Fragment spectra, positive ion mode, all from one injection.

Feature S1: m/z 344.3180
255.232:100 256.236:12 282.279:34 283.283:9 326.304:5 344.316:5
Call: Best ion formula, uncertain: C20H42NO3+. Retention time: 443 s.
Assigned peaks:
  m/z 255.232 C16H31O2+ (C4H11NO lost)
  m/z 282.279 C18H36NO+ (C2H6O2 lost)
  m/z 326.304 C20H40NO2+ (H2O lost)
  m/z 344.316 precursor

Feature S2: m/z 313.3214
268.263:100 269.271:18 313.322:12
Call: C19H41N2O+; most likely C19H40N2O as [M+H]+. No structure assigned. Retention time: 415 s.
Assigned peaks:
  m/z 268.263 C17H34NO+ (C2H7N lost)
  m/z 313.322 precursor
Chance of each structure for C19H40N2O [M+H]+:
  N-[3-(dimethylamino)propyl]tetradecanamide, CCCCCCCCCCCCCC(=O)NCCCN(C)C (0.07)
  N-[2-(dimethylamino)ethyl]pentadecanamide, CCCCCCCCCCCCCCC(=O)NCCN(C)C (0.03)
  N-[3-(dimethylamino)propyl]-2-hexyloctanamide, CCCCCCC(CCCCCC)C(=O)NCCCN(C)C (0.03)
  something else (0.87)

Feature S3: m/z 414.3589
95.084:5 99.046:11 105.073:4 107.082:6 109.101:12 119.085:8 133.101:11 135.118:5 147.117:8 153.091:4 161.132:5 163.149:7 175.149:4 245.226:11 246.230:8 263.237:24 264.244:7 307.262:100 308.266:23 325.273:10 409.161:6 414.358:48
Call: Best ion formula, uncertain: C24H48NO4+. Some main peaks are unassigned, so the spectrum may be mixed. Retention time: 407 s.

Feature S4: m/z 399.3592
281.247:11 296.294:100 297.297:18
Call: [M+H]+ of C23H46N2O3; probably pendecamaine, CCCCCCCCCCCCCCCC(=O)NCCC[N+](C)(C)CC(=O)[O-] or a near isomer. Class: Carboxylic acids and derivatives. Retention time: 452 s.
Assigned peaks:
  m/z 281.247 C18H33O2+
  m/z 296.294 C19H38NO+
Chance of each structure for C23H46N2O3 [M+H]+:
  pendecamaine, CCCCCCCCCCCCCCCC(=O)NCCC[N+](C)(C)CC(=O)[O-] (0.80)
  something else (0.20)

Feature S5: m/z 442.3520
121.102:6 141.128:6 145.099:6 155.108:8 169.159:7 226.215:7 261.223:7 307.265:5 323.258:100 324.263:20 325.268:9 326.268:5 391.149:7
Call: Small ions: 155.108 C9H15O2+, 121.102 C9H13+. Retention time: 412 s.

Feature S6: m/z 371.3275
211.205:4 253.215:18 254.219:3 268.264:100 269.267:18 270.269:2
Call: Best ion formula, uncertain: C21H43N2O3+. Retention time: 406 s.
Assigned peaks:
  m/z 211.205 C14H27O+
  m/z 253.215 C16H29O2+
  m/z 268.264 C17H34NO+

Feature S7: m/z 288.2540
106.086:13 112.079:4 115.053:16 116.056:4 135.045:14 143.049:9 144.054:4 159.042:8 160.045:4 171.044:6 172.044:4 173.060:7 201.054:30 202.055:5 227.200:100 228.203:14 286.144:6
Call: Tentatively Lauryl diethanolamide, CCCCCCCCCCCC(=O)N(CCO)CCO or a related isomer (C16H33NO3, [M+H]+). Retention time: 381 s.
Assigned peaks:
  m/z 106.086 C4H12NO2+
  m/z 227.200 C14H27O2+ (C2H7NO lost)
Chance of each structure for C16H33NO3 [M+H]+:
  Lauryl diethanolamide, CCCCCCCCCCCC(=O)N(CCO)CCO (0.47)
  2-(2-aminoethoxy)ethyl dodecanoate, CCCCCCCCCCCC(=O)OCCOCCN (0.09)
  something else (0.44)

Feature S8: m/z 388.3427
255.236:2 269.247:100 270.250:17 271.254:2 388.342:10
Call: C22H46NO4+; most likely C22H46NO4 as [M]+. No structure assigned. Retention time: 456 s.
Assigned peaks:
  m/z 269.247 C17H33O2+
  m/z 388.342 precursor
Chance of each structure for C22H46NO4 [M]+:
  CCCCCCCCCCCCCCC(=O)OCC[N+](C)(CCO)CCO (in silico) (0.14)
  CCCCCCCCCCCCCC(=O)OCCC[N+](C)(CCO)CCO (in silico) (0.03)
  something else (0.83)

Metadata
Source given for the study: Homo sapiens
MS platform: maXis
This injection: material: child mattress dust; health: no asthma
Title: Mattress Dust
Keywords: asthma
